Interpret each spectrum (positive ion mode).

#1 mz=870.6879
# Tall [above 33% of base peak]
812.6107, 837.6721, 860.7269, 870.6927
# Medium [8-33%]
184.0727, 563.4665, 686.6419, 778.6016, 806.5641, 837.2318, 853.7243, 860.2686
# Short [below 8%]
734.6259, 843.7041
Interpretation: Tentative composition C50H97NO8P+. This scan alone may not settle the call. tR 545 s.

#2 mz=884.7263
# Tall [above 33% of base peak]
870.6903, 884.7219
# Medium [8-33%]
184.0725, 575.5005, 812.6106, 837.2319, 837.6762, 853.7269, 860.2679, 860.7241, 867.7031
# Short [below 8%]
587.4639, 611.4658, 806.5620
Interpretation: Tentative composition C55H98NO7+. This scan alone may not settle the call. Some main peaks are unassigned, so the spectrum may be mixed. tR 545 s.

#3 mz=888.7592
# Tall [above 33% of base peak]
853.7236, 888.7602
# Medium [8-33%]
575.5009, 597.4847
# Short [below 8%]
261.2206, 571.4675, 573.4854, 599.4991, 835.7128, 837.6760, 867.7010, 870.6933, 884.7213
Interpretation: C55H102NO7+; most likely C55H98O7 as [M+NH4]+. No structure assigned. (p = 0.98). tR 546 s.

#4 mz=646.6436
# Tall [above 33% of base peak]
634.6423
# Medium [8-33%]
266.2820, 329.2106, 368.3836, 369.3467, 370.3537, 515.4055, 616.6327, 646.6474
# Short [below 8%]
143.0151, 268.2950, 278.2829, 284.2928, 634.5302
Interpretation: Tentative composition C43H84NO2+. This scan alone may not settle the call. Some main peaks are unassigned, so the spectrum may be mixed. tR 546 s.

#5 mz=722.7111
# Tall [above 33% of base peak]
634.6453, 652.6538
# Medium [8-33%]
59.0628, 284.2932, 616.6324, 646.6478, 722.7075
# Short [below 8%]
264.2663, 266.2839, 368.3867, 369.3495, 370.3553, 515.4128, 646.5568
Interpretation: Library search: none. Formula candidates: C50H92NO+ (52% of fragment height). tR 547 s.

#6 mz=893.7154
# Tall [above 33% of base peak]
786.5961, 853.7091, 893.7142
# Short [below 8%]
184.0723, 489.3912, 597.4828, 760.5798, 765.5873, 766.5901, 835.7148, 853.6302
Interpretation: The ion is C55H98NaO7+. This ion alone may not settle the call. tR 548 s.

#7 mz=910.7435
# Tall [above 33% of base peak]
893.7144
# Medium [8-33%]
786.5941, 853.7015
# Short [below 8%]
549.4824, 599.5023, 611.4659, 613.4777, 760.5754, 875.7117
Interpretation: The ion is C57H100NO7+. This scan alone may not settle the call. tR 548 s.

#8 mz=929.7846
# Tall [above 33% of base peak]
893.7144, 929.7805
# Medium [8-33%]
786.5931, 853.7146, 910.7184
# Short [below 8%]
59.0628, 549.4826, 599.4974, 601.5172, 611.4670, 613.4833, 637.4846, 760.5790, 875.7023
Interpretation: Tentative composition C57H105N2O7+. This ion alone may not settle the call. Some main peaks are unassigned, so the spectrum may be mixed. tR 548 s.

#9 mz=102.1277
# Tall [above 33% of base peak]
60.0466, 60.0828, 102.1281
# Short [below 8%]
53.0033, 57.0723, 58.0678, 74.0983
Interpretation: Tentative composition C6H16N+. tR 549 s.

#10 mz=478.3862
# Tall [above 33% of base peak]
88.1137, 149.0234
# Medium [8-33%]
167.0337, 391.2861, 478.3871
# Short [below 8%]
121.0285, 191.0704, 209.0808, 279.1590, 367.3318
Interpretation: Tentative composition C29H52NO4+. May be an in-source fragment. (p = 0.83). tR 549 s.

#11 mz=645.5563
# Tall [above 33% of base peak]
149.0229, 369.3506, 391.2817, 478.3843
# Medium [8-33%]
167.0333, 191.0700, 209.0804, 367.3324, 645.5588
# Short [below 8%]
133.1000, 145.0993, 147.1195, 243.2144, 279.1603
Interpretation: The ion is C45H73O2+. Some main peaks are unassigned, so the spectrum may be mixed. tR 549 s.

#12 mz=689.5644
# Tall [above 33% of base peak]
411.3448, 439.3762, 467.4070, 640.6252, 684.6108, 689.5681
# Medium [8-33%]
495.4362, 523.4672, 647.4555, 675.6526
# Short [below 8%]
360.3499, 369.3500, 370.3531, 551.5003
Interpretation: Tentative composition C41H78NaO6+. tR 550 s.

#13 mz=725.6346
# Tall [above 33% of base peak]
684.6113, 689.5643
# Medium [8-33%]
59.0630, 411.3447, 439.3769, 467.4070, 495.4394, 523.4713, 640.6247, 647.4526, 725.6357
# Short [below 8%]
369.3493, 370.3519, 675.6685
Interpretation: Tentative composition C43H85N2O6+. This ion alone may not settle the call. (p = 0.86). tR 550 s.

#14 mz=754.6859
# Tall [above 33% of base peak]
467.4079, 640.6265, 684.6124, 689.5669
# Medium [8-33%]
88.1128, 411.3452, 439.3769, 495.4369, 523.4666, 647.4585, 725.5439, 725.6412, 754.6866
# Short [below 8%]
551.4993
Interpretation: Tentative composition C46H92NO6+. Likely class: Glycerolipids. (p = 0.88). tR 550 s.

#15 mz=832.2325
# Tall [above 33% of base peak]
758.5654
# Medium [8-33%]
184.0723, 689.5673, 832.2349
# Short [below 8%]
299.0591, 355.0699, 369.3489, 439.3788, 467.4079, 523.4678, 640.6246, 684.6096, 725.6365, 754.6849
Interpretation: Reads as siloxane background ion. This scan alone may not settle the call. (p = 0.90). tR 551 s.

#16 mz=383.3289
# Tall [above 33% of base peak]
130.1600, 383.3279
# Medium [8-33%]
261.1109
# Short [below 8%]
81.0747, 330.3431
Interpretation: The ion is C27H43O+. This scan alone may not settle the call. tR 552 s.

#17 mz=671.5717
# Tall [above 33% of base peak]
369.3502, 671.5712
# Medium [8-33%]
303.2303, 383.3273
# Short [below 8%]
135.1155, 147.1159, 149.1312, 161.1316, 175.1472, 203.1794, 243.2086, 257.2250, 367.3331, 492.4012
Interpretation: Likely the lipid CE 20:5 (C47H74O2, [M+H]+). (p = 0.75). tR 552 s.

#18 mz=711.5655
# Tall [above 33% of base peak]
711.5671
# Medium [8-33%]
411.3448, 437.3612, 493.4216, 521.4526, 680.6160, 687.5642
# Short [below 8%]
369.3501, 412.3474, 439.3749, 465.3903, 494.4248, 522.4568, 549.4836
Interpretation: Tentative composition C47H76NaO3+. This scan alone may not settle the call. tR 552 s.

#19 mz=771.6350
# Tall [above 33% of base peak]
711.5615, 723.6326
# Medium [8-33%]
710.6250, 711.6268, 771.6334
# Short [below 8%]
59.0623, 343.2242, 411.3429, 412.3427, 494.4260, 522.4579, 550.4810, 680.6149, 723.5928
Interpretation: Tentative composition C44H88N2O6P+. This scan alone may not settle the call. tR 553 s.

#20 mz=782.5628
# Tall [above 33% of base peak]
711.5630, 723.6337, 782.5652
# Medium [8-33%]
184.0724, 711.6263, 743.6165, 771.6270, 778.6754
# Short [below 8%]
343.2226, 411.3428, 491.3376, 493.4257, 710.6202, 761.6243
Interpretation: Tentative composition C44H81NO8P+. This scan alone may not settle the call. tR 553 s.

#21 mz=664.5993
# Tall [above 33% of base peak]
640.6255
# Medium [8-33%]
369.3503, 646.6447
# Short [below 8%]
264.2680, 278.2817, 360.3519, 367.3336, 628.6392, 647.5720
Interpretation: The ion is C45H78NO2+. Some main peaks are unassigned, so the spectrum may be mixed. tR 554 s.

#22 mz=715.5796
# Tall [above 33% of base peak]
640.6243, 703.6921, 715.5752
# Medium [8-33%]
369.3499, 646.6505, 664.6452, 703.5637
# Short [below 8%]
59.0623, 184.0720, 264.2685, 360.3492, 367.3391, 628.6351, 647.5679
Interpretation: The ion is C43H80NaO6+. This ion alone may not settle the call. Some main peaks are unassigned, so the spectrum may be mixed. tR 555 s.

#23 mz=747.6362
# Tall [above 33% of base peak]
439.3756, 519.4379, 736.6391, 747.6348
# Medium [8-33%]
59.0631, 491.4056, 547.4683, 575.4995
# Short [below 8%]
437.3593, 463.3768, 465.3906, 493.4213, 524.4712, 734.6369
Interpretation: Tentative composition C49H83N2O3+. This ion alone may not settle the call. Some main peaks are unassigned, so the spectrum may be mixed. tR 555 s.

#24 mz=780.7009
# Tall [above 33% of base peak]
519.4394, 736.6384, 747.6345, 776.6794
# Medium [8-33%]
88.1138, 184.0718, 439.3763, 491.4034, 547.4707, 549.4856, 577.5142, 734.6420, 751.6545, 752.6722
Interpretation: Tentative composition C48H94NO6+. This scan alone may not settle the call. tR 556 s.

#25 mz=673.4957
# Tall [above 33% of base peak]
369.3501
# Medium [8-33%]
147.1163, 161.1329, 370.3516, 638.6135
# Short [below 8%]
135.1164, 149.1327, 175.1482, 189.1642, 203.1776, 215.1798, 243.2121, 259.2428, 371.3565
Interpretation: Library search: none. No confident formula. Fragments with one fitting formula: 161.1329 C12H17+, 147.1163 C11H15+. tR 556 s.

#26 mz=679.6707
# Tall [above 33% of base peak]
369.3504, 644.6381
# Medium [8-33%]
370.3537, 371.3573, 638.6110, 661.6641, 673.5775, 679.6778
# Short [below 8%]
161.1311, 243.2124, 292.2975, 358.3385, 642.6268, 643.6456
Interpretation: Reads as inorganic or metal-containing ion. This scan alone may not settle the call. (p = 0.75). tR 557 s.

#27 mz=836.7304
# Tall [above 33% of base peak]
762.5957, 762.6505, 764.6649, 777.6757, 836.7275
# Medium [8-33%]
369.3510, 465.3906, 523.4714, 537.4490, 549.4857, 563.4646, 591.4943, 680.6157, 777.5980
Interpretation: Tentative composition C51H98NO7+. This spectrum alone may not be enough to confirm it. (p = 0.54). tR 558 s.

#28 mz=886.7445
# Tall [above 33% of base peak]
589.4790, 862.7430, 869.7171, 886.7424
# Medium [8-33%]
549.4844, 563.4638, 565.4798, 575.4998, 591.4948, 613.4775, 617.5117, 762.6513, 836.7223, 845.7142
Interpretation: The ion is C55H100NO7+. This scan alone may not settle the call. (p = 0.93). tR 558 s.

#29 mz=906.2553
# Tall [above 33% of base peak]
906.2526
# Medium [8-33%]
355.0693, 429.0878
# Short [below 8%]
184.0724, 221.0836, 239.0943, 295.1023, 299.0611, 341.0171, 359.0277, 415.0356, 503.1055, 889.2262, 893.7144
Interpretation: Reads as siloxane background ion. This scan alone may not settle the call. (p = 0.93). tR 563 s.

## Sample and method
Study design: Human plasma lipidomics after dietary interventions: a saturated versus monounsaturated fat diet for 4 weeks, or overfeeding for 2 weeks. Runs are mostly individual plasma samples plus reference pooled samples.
Run type: pooled QC
Project: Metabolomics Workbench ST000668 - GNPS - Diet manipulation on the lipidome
